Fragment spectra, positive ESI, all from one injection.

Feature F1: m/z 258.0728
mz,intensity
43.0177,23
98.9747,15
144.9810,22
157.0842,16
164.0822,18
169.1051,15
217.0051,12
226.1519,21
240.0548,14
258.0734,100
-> Ion formula C9H17KNO5+; adduct and structure open. Another ion of the same compound would help confirm this. Eluted at 92 s.

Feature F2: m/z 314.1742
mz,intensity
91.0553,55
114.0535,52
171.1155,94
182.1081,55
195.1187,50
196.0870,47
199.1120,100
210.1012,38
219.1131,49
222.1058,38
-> Tentative composition C19H24NO3+. Eluted at 298 s.

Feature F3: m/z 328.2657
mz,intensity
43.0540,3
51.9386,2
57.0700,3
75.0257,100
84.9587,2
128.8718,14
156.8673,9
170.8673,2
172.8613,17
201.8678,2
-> Formula candidates: C19H38NOS+, score 0.14. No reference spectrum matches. Eluted at 808 s.

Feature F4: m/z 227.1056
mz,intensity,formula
79.0533,36,C6H7+
127.0526,76,
141.0688,67,C11H9+ loss of C4H6O2
143.0854,56,C11H11+ loss of C4H4O2
153.0688,38,C12H9+ loss of C3H6O2
155.0849,57,C12H11+ loss of C3H4O2
158.0819,23,
165.0709,100,
167.0849,44,C13H11+ loss of C2H4O2
197.0933,42,
-> Tentative composition C15H15O2+. Possibly formed in the source. Eluted at 300 s.

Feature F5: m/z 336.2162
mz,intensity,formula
85.0647,46,C5H9O+
109.1004,100,C8H13+
114.0535,38,
131.0830,23,
135.0788,35,
135.1171,65,C10H15+
147.1155,32,C11H15+
161.1311,34,C12H17+
163.0771,30,
213.1267,27,
-> Tentative composition C19H30NO4+. Eluted at 328 s.

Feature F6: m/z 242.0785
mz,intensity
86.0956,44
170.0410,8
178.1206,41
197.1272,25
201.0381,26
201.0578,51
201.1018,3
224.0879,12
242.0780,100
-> Tentative composition C12H13NNaO3+. Another ion of the same compound would help confirm this. Eluted at 157 s.

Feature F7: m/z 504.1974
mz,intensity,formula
191.0690,10,C11H11O3+
204.0614,19,
223.1060,6,
253.1544,14,
279.1362,11,C19H19O2+
295.1334,7,
297.1488,63,C19H21O3+
305.1044,6,
460.2084,100,C26H31NNaO5+ loss of CO2
504.1978,51,C27H31NNaO7+ (precursor)
-> Tentative composition C27H31NNaO7+. Eluted at 332 s.

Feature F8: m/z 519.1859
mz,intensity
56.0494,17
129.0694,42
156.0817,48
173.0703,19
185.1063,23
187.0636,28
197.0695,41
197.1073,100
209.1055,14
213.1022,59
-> Reads as calcium adduct ion (CaC17H39N2O11S+). Eluted at 401 s.

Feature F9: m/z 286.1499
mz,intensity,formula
44.0489,24,C2H6N+
70.0657,60,C4H8N+
84.0441,38,C4H6NO+
100.0747,21,C5H10NO+
112.0859,46,C5H10N3+
116.0699,56,C5H10NO2+
129.0653,28,C5H9N2O2+
154.0601,83,C6H8N3O2+
227.1030,39,
286.1492,100,C11H20N5O4+ (precursor)
-> Tentative composition C11H20N5O4+. Likely class: Carboxylic acids and derivatives. Eluted at 69 s.
Possible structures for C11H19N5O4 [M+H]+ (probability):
39% NC(N)=NCCCC(NC(=O)C1CCC(=O)N1)C(=O)O
61% other

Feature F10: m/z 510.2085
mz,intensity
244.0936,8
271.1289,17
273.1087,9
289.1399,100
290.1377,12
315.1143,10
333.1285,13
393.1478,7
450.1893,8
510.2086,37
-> Formula candidates: C26H33NNaO8+, score 0.31. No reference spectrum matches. Eluted at 224 s.

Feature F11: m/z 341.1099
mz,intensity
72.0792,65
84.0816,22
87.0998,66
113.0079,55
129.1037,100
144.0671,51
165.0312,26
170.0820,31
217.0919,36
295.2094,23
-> Tentative composition C13H22KN2O6+. Another ion of the same compound would help confirm this. Eluted at 120 s.

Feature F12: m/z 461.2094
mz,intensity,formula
56.0492,7,C3H6N+
70.0641,26,C4H8N+
86.0961,16,C5H12N+
112.0362,18,C3H7NNaO2+
153.0518,20,C6H10NaO3+
224.0882,21,C9H15NNaO4+
242.1001,100,C9H17NNaO5+
272.0893,7,
291.9477,6,
354.0466,7,
-> Tentative composition C18H34N2NaO10+. Another ion of the same compound would help confirm this. Eluted at 92 s.

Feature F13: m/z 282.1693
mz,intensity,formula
69.0337,40,C4H5O+
107.0862,79,C8H11+
109.0669,67,
114.0537,40,C5H8NO2+
121.1005,41,C9H13+
149.0957,67,C10H13O+
159.1166,64,C12H15+
161.1309,100,
177.0901,65,C11H13O2+
187.1111,37,C13H15O+ loss of C2H9NO3
-> Ion formula C15H24NO4+; adduct and structure open. Eluted at 251 s.

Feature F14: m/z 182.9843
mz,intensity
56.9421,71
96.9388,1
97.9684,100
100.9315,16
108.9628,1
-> Reads as iron adduct ion (FeC5H7N2O2+). Eluted at 809 s.

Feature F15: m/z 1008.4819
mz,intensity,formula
150.0904,51,C9H12NO+
159.1173,26,C12H15+
196.0958,86,C10H14NO3+
199.1120,29,C14H15O+
227.1048,100,C13H13N3O+•
245.1152,71,C13H15N3O2+•
283.1331,47,C18H19O3+
460.2094,60,C28H30NO5+
478.2195,72,C28H32NO6+
496.2305,21,C28H34NO7+
-> Tentative composition C56H70N3O14+. Another ion of the same compound would help confirm this. Eluted at 320 s.

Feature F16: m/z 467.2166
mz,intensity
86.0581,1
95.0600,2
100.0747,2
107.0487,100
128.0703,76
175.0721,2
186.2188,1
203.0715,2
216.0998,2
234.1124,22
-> Small ions: 128.0703 C6H10NO2+, 107.0487 C7H7O+. Formula: undetermined. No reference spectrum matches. Eluted at 189 s.

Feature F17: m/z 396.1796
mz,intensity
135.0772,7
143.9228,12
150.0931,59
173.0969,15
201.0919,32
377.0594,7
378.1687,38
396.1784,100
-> Ion formula C23H26NO5+; adduct and structure open. Another ion of the same compound would help confirm this. Eluted at 271 s.

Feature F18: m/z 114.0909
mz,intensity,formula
41.0370,53,
43.0534,20,C3H7+ loss of C3H5NO
44.0125,100,CH2NO+ loss of C5H10
55.0546,27,C4H7+ loss of C2H5NO
69.0693,10,C5H9+ loss of CH3NO
70.0653,22,C4H8N+ loss of C2H4O
71.0844,14,C5H11+ loss of HNCO
79.0538,62,C6H7+ loss of H2O + NH3
97.0633,14,
114.0875,23,
-> Likely Caprolactam, OC1=NCCCCC1 or a close isomer (C6H11NO, [M+H]+). Likely class: Lactams. Eluted at 609 s.
Possible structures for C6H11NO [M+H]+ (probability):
39% Caprolactam, OC1=NCCCCC1
61% other

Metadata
Species: Penicillium atrosanguineum
Acquired on: 6545 Q-TOF LC/MS
Preparation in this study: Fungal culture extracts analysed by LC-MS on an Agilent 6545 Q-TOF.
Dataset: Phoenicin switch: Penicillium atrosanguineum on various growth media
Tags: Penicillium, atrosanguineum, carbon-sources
